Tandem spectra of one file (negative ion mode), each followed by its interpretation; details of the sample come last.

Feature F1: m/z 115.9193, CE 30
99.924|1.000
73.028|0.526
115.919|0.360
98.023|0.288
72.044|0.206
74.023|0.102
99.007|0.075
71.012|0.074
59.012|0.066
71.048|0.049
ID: Unknown. The spectrum may be mixed. Retention time: 43 s.

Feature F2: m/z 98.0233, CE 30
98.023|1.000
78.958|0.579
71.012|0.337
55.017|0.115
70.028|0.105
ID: Best ion formula, uncertain: C4H4NO2-. May be an in-source fragment. Retention time: 40 s.

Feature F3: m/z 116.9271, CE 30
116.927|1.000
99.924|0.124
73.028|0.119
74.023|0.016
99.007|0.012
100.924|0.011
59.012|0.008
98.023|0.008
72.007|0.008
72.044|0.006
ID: Unassigned. Retention time: 58 s.

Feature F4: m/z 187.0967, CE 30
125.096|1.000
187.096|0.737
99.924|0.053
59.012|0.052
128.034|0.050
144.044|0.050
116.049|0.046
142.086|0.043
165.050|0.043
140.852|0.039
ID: Peaks explained: 125.096 C8H13O-, 59.012 C2H3O2-. [M-H]- of C9H16O4; best candidate, uncertain: Azelaic acid, O=C(O)CCCCCCCC(=O)O. Class: Fatty Acyls. Retention time: 42 s.
Candidates for C9H16O4 [M-H]-, with the chance of each: Azelaic acid, O=C(O)CCCCCCCC(=O)O (53%) | 3-ethylheptanedioic acid, CCC(CCCC(=O)O)CC(=O)O (6%) | 3,4-dimethylheptanedioic acid, CC(CCC(=O)O)C(C)CC(=O)O (5%) | something else (36%)

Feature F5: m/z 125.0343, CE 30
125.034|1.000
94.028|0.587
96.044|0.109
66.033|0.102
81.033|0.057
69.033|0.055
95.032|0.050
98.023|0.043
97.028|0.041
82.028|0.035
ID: Peaks explained: 98.023 C4H4NO2-, 82.028 C4H4NO-, 69.033 C4H5O-, 66.033 C4H4N-. Likely formula C5H6N2O2 ([M-H]-, ion C5H5N2O2-). Retention time: 58 s.

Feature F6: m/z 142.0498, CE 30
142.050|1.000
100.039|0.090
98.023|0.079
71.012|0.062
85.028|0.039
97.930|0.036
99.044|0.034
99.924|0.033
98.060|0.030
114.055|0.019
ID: Assigned ions: 100.039 C4H6NO2-, 98.023 C4H4NO2-, 85.028 C4H5O2-, 71.012 C3H3O2-. Best ion formula, uncertain: C6H8NO3-. Retention time: 59 s.

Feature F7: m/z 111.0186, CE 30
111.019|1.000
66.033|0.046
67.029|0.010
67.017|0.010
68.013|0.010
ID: Fragment formulas: 68.013 C3H2NO-, 67.029 C3H3N2-. Likely formula C4H4N2O2 ([M-H]-, ion C4H3N2O2-). Retention time: 55 s.

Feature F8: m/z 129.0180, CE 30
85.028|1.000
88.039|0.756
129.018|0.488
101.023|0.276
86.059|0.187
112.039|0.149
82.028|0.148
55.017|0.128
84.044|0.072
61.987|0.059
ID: Mass differences fit CO2 to 85.028. Low-mass fragments fit 55.017 C3H3O-. The spectrum may be mixed. Retention time: 62 s.

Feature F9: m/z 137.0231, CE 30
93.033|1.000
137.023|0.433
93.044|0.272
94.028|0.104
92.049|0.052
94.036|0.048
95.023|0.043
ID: Ranked ion formulas (unconfirmed): C7H5O3- (33% of fragment height). If right, neutral C7H6O3, [M-H]-. Mass differences fit CO2 to 93.033. The spectrum may be mixed. Retention time: 57 s.

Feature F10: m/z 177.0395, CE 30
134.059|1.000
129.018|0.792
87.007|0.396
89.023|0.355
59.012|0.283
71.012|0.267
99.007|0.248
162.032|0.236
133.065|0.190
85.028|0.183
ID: Low-mass fragments fit 89.023 C3H5O3-, 87.007 C3H3O3-, 71.012 C3H3O2-, 59.012 C2H3O2-. Commonly read as 89.023 (lactate), though other structures fit. Retention time: 43 s.

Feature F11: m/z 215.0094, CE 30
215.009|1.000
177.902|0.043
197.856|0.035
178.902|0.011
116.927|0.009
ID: Reads as inorganic or metal-containing ion. Retention time: 58 s.

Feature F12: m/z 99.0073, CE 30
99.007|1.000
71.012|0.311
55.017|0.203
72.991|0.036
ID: Fragment formulas: 71.012 C3H3O2-, 55.017 C3H3O-. Likely formula C4H4O3 ([M-H]-, ion C4H3O3-). Retention time: 40 s.
Candidates for C4H4O3 [M-H]-, with the chance of each: Succinic anhydride, O=C1CCC(=O)O1 (10%) | 4,4-dihydroxycyclobut-2-en-1-one, O=C1C=CC1(O)O (3%) | something else (87%)

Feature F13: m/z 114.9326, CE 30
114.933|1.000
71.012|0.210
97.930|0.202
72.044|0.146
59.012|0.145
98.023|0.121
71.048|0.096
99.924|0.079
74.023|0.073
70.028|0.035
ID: No annotation. The spectrum may be mixed. Retention time: 42 s.

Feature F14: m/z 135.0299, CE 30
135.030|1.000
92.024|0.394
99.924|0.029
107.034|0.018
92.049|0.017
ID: Ion formula C5H3N4O-; adduct and structure open. A better scan would help confirm this. The spectrum may be mixed. Retention time: 56 s.

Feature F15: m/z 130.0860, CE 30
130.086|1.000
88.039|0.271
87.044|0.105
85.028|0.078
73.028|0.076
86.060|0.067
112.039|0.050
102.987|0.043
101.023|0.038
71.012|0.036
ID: Fragments: 88.039 C3H6NO2-, 87.044 C4H7O2-, 86.060 C4H8NO-, 85.028 C4H5O2-, 73.028 C3H5O2-, 71.012 C3H3O2-. Likely formula C6H13NO2 ([M-H]-, ion C6H12NO2-). Retention time: 55 s.

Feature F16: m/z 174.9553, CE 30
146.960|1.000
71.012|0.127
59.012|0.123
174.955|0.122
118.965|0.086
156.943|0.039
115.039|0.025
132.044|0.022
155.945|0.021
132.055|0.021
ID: Reads as inorganic or metal-containing ion. Retention time: 59 s.

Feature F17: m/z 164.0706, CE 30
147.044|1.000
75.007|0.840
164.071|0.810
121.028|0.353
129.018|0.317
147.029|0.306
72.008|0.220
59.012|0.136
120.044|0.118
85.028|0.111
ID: Peaks explained: 147.044 C9H7O2-, 121.028 C7H5O2-, 72.008 C2H2NO2-, 59.012 C2H3O2-. [M-H]- of C9H11NO2; probably Phenylalanine, NC(Cc1ccccc1)C(=O)O or a near isomer. Class: Carboxylic acids and derivatives. Retention time: 57 s.
Candidates for C9H11NO2 [M-H]-, with the chance of each: Phenylalanine, NC(Cc1ccccc1)C(=O)O (48%) | something else (52%)

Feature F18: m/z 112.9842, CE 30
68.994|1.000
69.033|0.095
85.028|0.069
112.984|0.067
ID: Likely Trifluoroacetic acid, O=C(O)C(F)(F)F (C2HF3O2, [M-H]-). Class: Carboxylic acids and derivatives. Retention time: 61 s.
Candidates for C2HF3O2 [M-H]-, with the chance of each: Trifluoroacetic acid, O=C(O)C(F)(F)F (81%) | something else (19%)

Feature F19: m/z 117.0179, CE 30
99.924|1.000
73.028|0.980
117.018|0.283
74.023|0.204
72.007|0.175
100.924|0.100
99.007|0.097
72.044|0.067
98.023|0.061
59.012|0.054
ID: Main product ions: 99.007 C4H3O3-, 73.028 C3H5O2-. Likely formula C4H6O4 ([M-H]-, ion C4H5O4-). The spectrum may be mixed. Retention time: 61 s.

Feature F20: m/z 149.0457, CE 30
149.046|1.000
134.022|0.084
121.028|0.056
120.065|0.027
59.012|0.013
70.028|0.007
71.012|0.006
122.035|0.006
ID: Best ion formula, uncertain: C6H5N4O-. Retention time: 58 s.

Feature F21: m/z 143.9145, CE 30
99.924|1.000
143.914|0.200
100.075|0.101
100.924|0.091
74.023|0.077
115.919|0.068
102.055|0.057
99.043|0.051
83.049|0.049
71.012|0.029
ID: Mass differences fit CO2 to 99.924. The spectrum may be mixed. Retention time: 40 s.

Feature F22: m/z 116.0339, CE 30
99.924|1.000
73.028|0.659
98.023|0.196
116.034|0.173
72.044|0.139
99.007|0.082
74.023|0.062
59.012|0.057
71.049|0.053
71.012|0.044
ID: Peaks explained: 99.007 C4H3O3-, 98.023 C4H4NO2-, 73.028 C3H5O2-, 72.044 C3H6NO-. Likely formula C4H7NO3 ([M-H]-, ion C4H6NO3-). The spectrum may be mixed. Retention time: 61 s.

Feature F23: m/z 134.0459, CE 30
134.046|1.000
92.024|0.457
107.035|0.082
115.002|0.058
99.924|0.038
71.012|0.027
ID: Ion formula C5H4N5-; adduct and structure open. A better scan would help confirm this. Retention time: 55 s.

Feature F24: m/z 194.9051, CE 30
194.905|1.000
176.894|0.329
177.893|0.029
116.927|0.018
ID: Reads as inorganic or metal-containing ion. Retention time: 57 s.

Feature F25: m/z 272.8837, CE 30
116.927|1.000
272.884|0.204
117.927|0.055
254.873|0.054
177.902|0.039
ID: Reads as inorganic or metal-containing ion. Retention time: 58 s.

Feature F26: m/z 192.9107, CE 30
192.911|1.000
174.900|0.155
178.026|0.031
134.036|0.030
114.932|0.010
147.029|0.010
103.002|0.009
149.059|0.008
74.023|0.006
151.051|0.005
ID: Mass differences fit H2O to 174.900. Retention time: 60 s.

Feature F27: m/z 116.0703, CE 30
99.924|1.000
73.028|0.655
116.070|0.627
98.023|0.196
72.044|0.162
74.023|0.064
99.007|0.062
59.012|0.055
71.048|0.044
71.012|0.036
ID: Fragment formulas: 73.028 C3H5O2-, 72.044 C3H6NO-. Likely formula C5H11NO2 ([M-H]-, ion C5H10NO2-). The spectrum may be mixed. Retention time: 56 s.

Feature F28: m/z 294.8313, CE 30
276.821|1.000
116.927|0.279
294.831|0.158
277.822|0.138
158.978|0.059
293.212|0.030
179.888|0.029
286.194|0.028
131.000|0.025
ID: Reads as inorganic or metal-containing ion. Retention time: 42 s.

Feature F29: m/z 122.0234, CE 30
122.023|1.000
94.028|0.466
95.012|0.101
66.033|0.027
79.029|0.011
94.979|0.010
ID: Fragments: 95.012 C5H3O2-, 94.028 C5H4NO-. Likely formula C6H5NO2 ([M-H]-, ion C6H4NO2-). Retention time: 56 s.

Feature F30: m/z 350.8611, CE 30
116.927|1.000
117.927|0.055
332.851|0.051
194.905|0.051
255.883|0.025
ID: Reads as inorganic or metal-containing ion. Retention time: 59 s.

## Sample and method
Organism: Mus musculus
Instrument: Thermo Q Exactive Orbitrap
Run details: time: day 21 after surgery; method: negative mode; treatment: sham surgery; material: kidney; strain: C57BL/6; chromatography: Reversed phase; ACQUITY UPLC® HSS T3 column
Dataset: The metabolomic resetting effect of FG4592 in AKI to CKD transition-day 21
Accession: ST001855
